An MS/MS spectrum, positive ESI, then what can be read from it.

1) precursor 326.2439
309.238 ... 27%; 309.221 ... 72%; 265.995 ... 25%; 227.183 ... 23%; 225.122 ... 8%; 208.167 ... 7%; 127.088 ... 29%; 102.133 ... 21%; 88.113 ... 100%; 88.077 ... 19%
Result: Best ion formula, uncertain: C17H32N3O3+. Eluted at 8.1 min.

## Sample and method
Source: Homo sapiens
Study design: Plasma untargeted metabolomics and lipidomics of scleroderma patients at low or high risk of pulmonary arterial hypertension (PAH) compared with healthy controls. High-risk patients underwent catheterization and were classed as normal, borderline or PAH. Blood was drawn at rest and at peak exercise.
Sample metadata: clinical group: scleroderma with PAH; method: reversed-phase LC-MS, positive mode, QTOF; material: plasma; treatment: peak exercise
Study: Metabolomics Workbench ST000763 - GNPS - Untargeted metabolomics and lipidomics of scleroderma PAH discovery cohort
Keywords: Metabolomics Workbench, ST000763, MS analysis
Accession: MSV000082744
